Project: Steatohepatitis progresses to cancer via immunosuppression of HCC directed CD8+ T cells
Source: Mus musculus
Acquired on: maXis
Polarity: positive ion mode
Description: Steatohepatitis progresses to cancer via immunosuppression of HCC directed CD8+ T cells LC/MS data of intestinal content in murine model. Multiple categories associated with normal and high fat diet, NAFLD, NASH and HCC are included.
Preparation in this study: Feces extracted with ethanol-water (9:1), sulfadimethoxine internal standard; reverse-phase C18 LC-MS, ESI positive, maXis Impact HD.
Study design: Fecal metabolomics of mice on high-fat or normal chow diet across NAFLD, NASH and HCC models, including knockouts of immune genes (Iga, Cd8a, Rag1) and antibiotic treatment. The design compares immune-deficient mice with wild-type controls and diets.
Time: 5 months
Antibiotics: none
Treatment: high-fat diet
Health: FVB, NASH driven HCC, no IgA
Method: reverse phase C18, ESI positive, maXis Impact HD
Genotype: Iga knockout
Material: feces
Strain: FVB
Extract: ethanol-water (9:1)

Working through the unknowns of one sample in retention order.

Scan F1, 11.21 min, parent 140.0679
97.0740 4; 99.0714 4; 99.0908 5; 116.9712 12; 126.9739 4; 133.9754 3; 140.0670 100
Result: The ion is C5H11NNaO2+. Another ion of the same compound would help confirm this.

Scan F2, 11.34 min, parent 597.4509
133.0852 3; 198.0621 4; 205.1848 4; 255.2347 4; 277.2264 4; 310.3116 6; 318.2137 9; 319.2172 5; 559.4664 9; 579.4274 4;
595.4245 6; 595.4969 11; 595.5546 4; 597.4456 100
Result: Tentative composition C38H61O5+. This scan alone may not settle the call.

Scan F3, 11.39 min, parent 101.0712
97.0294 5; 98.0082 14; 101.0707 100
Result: Tentative composition C4H9N2O+. This scan alone may not settle the call.

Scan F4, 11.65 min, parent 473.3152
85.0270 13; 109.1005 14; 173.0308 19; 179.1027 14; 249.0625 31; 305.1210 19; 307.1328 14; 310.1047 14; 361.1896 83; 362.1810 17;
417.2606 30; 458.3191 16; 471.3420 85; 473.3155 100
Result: The ion is C29H46O3P+. This scan alone may not settle the call. Much of the strong signal is not assigned to this ion.

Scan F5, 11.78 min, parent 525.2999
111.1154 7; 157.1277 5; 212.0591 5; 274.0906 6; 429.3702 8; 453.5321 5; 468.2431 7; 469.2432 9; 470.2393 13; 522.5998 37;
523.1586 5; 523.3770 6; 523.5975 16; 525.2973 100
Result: Low-mass fragments fit 111.1154 C8H15+. No confident formula. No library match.

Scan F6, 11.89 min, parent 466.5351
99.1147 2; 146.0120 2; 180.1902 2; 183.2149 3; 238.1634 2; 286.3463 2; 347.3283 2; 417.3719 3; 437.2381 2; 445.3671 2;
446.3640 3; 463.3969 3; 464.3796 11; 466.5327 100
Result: Tentative composition C32H68N+. This scan alone may not settle the call.

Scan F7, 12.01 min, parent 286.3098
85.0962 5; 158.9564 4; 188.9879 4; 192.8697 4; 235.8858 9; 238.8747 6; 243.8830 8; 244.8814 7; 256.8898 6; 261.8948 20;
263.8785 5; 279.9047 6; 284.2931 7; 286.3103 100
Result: Tentative composition C18H40NO+. This scan alone may not settle the call.

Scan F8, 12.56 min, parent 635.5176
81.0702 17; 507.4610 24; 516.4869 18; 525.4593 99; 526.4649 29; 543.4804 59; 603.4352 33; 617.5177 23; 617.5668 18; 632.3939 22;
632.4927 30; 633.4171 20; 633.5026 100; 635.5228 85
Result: Tentative composition C39H71O6+. This scan alone may not settle the call.

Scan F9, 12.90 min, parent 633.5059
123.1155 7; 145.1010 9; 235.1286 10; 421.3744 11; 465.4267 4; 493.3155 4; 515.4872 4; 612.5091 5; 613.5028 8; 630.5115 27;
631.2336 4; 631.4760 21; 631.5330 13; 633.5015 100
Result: Tentative composition C37H70NaO6+. Another ion of the same compound would help confirm this.

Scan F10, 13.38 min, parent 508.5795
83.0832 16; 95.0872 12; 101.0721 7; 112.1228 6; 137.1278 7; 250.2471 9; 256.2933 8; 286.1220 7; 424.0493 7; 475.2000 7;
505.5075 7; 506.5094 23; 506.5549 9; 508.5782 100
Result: Low-mass fragments fit 101.0721 C4H9N2O+. No confident formula. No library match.

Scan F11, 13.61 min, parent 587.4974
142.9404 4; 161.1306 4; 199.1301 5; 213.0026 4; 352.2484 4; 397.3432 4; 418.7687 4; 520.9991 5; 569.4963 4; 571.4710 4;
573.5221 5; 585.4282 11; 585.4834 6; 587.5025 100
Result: Tentative composition C38H67O4+. This scan alone may not settle the call.

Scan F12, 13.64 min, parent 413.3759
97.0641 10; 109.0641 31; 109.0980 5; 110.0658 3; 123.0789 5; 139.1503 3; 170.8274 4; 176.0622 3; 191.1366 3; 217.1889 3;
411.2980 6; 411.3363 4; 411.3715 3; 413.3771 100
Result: Likely formula C29H48O ([M+H]+, ion C29H49O+). Class: Steroids and steroid derivatives.
Possible structures for C29H48O [M+H]+ (probability): CC(C)CCCC(C)C1CCC2C3C(CCC12C)C1(C)CCC(=O)C=C1CC3(C)C, p=0.08 | CCC1CC2=CC(=O)CCC2(C)C2CCC3(C)C(C(C)CCCC(C)C)CCC3C12, p=0.07 | CC(C)C(C)CCC(C)C1CCC2C3C(C)CC4=CC(=O)CCC4(C)C3CCC12C, p=0.05 | not listed, p=0.80

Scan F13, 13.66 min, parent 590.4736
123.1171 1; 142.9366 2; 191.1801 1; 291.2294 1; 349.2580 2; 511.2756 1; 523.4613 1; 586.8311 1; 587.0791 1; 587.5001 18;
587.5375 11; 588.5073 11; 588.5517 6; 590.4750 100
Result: Tentative composition C34H65NNaO5+. This scan alone may not settle the call.

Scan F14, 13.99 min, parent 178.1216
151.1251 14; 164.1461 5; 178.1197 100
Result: Tentative composition C11H16NO+. This scan alone may not settle the call.

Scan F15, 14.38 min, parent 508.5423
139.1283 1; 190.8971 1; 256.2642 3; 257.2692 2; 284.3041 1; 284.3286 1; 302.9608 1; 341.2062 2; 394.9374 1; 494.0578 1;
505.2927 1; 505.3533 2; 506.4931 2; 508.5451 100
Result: Tentative composition C34H70NO+.

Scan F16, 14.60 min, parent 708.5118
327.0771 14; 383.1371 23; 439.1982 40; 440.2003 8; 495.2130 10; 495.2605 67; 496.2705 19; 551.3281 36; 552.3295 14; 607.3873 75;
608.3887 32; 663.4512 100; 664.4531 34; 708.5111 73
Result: Precursor loses C2H7N to 663.4512. Formula candidates: C37H75NO9P+ (86% of fragment height). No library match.

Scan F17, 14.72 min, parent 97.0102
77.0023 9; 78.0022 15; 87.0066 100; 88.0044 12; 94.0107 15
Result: Tentative composition C2H3F2O2+. This scan alone may not settle the call. Much of the strong signal is not assigned to this ion.

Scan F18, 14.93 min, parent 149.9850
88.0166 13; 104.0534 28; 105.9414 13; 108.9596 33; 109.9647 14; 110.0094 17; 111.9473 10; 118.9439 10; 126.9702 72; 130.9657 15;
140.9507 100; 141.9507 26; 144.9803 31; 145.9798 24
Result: Reads as inorganic or metal-containing ion.

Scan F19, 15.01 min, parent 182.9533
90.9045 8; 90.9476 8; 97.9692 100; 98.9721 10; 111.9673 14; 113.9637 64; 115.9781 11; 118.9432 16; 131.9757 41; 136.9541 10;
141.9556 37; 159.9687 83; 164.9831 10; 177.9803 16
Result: Reads as inorganic or metal-containing ion.

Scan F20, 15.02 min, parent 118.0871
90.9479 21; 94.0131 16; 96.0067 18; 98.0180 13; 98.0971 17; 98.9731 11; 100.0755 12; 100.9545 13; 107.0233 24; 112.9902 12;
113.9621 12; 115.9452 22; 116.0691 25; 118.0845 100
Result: Precursor loses H2O to 100.0755. Tentative composition C5H12NO2+. This scan alone may not settle the call. Much of the strong signal is not assigned to this ion.
